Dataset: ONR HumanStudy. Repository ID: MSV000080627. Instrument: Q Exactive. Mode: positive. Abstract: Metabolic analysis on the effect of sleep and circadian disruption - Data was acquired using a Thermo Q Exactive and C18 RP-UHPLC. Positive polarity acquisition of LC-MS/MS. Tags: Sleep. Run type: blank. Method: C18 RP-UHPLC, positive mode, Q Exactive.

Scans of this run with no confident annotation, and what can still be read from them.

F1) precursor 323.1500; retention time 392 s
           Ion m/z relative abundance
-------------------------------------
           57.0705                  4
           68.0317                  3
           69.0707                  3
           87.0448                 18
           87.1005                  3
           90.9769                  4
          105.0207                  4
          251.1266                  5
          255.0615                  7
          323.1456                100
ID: No confident formula. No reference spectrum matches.

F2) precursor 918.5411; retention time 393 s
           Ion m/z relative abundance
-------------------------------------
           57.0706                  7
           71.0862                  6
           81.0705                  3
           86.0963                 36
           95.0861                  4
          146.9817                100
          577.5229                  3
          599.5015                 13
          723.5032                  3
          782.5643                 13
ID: No confident formula. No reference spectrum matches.

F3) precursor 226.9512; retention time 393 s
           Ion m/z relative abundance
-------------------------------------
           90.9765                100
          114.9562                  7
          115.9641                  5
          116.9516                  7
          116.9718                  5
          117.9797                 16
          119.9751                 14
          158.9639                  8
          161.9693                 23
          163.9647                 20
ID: Reads as inorganic or metal-containing ion.

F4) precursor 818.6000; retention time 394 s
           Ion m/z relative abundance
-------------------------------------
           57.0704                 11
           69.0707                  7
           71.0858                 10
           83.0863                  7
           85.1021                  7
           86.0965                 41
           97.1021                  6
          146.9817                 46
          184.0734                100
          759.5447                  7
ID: No confident formula. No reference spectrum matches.

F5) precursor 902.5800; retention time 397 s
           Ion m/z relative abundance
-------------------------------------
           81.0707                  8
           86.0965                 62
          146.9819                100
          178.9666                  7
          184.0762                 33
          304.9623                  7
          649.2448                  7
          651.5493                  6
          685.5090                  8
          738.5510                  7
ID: No confident formula. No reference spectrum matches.

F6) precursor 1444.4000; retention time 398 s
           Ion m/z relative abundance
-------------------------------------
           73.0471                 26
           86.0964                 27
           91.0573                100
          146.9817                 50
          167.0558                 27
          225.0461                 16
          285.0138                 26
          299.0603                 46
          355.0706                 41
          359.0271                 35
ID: Reads as siloxane background ion.

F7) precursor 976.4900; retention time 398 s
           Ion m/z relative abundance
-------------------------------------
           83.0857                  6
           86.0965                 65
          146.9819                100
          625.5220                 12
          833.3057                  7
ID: No confident formula. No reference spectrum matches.

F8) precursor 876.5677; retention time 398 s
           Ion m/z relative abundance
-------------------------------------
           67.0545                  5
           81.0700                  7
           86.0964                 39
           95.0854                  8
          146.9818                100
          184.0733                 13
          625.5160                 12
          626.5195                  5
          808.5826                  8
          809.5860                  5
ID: No confident formula. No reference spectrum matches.

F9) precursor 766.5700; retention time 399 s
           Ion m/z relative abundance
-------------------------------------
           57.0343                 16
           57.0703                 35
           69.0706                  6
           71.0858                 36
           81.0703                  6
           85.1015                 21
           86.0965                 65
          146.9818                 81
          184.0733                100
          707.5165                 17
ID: Best ion formula, uncertain: C44H81NO7P+. Likely class: Glycerophospholipids.
Fragment ions: 184.0733 C5H15NO4P+ | 86.0965 C5H12N+ | 85.1015 C6H13+ | 81.0703 C6H9+ | 71.0858 C5H11+ | 69.0706 C5H9+ | 57.0703 C4H9+ | 57.0343 C3H5O+

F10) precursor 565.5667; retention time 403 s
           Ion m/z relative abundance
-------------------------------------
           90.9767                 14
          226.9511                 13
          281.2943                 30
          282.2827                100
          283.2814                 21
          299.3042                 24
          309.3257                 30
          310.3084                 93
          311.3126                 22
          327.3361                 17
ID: Ion formula C36H73N2O2+; adduct and structure open. Likely class: Fatty Acyls.
Fragment ions: 327.3361 C20H43N2O+ | 310.3084 C20H40NO+ | 309.3257 C20H41N2+ | 299.3042 C18H39N2O+ | 281.2943 C18H37N2+

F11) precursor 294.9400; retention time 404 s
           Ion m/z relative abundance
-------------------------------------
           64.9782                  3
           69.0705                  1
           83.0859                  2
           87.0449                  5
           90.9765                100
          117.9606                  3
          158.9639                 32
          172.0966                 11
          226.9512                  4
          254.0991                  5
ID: Reads as inorganic or metal-containing ion.

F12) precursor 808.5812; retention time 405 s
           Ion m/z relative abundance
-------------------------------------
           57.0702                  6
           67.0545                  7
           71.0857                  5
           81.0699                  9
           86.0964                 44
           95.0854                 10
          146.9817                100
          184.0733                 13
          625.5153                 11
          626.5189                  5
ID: C44H84NNaO8P+; most likely C44H84NO8P as [M+Na]+. No structure assigned. Likely class: Glycerophospholipids.
Fragment ions: 146.9817 C2H5NaO4P+ | 95.0854 C7H11+ | 86.0964 C5H12N+ | 81.0699 C6H9+ | 71.0857 C5H11+ | 67.0545 C5H7+ | 57.0702 C4H9+

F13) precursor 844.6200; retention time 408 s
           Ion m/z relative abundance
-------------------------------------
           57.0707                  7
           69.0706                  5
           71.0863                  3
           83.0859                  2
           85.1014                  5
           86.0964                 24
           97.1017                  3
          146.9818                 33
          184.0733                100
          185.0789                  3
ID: Best ion formula, uncertain: C48H88NNaO7P+. Likely class: Glycerophospholipids. This ion alone may not settle the call.
Fragment ions: 146.9818 C2H5NaO4P+ | 86.0964 C5H12N+ | 85.1014 C6H13+ | 69.0706 C5H9+ | 57.0707 C4H9+

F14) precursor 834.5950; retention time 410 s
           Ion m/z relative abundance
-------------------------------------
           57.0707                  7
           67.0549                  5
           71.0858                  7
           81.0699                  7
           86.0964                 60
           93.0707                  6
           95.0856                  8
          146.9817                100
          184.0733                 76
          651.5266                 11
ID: Ion formula C48H85NO8P+; adduct and structure open. Likely class: Glycerophospholipids.
Fragment ions: 184.0733 C5H15NO4P+ | 95.0856 C7H11+ | 93.0707 C7H9+ | 86.0964 C5H12N+ | 81.0699 C6H9+ | 71.0858 C5H11+ | 67.0549 C5H7+ | 57.0707 C4H9+

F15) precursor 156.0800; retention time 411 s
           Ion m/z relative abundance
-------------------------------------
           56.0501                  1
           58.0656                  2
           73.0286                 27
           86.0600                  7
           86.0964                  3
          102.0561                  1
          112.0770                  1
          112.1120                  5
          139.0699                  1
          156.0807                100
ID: No confident formula. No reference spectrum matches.
